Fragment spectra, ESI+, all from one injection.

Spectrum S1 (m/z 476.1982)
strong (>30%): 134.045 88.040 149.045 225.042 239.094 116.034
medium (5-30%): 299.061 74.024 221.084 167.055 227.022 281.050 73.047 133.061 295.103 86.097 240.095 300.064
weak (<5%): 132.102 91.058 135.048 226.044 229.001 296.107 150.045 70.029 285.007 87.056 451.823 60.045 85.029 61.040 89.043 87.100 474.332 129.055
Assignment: Low-mass fragments fit 149.045 C5H9O5+, 116.034 C4H6NO3+, 88.040 C3H6NO2+, 86.097 C5H12N+, 74.024 C2H4NO2+. It comes off at 117 s.

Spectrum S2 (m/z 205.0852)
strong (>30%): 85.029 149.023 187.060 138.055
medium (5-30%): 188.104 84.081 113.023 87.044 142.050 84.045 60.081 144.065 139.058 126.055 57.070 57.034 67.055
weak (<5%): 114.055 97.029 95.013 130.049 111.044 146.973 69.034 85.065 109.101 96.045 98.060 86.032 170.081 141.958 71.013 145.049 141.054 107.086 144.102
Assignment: Mass differences fit C4H8 to 149.023. Low-mass fragments fit 113.023 C5H5O3+, 87.044 C4H7O2+, 85.029 C4H5O2+, 84.081 C5H10N+, 84.045 C4H6NO+, 67.055 C5H7+, 60.081 C3H10N+, 57.070 C4H9+, 57.034 C3H5O+. It comes off at 117 s.

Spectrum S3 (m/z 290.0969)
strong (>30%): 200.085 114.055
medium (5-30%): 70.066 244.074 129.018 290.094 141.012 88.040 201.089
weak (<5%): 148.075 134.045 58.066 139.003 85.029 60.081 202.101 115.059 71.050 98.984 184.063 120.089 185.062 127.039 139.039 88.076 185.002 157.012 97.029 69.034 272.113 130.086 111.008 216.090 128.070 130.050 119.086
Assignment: Low-mass fragments fit 114.055 C5H8NO2+, 88.040 C3H6NO2+, 70.066 C4H8N+. It comes off at 119 s.

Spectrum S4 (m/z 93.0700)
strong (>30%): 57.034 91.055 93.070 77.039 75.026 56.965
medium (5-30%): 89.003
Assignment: Composition C7H9+; not identified further. A better scan would help confirm this. It comes off at 119 s.

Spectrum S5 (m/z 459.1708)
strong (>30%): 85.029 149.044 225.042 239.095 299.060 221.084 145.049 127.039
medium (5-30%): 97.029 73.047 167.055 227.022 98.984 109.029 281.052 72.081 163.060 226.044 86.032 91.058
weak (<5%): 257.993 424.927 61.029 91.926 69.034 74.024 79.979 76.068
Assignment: Likely siloxane background ion. It comes off at 120 s.

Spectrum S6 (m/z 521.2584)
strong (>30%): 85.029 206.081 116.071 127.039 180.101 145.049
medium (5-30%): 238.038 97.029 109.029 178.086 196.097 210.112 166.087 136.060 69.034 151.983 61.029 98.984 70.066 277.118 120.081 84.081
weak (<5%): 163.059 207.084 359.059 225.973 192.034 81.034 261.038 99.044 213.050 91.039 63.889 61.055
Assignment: Low-mass fragments fit 120.081 C8H10N+, 116.071 C5H10NO2+, 109.029 C6H5O2+, 97.029 C5H5O2+, 85.029 C4H5O2+, 84.081 C5H10N+, 70.066 C4H8N+, 69.034 C4H5O+, 61.029 C2H5O2+. Formula candidates: C25H37N4O8+ 0.10. It comes off at 120 s.

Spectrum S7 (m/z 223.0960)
strong (>30%): 149.023 [C8H5O3+ (loss of C4H10O)]
medium (5-30%): 129.138 95.049 [C6H7O+] 177.054 [C10H9O3+ (loss of C2H6O)] 180.065 67.055 [C5H7+] 150.026
weak (<5%): 124.039 101.023 [C4H5O3+] 162.054 87.044 152.034 115.039 73.065 134.025 189.075 165.054
Assignment: [M+H]+ of C12H14O4, probably Diethyl phthalate, CCOC(=O)c1ccccc1C(=O)OCC. Class: Benzene and substituted derivatives. It comes off at 120 s.
Ranked candidates for C12H14O4 [M+H]+: 76% Diethyl phthalate, CCOC(=O)c1ccccc1C(=O)OCC; 24% something else

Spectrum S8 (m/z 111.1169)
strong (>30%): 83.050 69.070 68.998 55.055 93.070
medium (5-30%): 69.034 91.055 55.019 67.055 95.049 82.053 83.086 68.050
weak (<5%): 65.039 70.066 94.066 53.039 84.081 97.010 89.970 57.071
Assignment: Best ion formula, uncertain: C8H15+. It comes off at 120 s.

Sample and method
Listed for the study as a whole: Bacteria, Fungi
Acquired on: Q Exactive Plus
Study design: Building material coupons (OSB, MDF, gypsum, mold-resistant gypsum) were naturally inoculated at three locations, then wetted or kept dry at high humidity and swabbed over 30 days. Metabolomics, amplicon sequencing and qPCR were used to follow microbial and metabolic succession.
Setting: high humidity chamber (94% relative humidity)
Material: building material coupon swab
Title: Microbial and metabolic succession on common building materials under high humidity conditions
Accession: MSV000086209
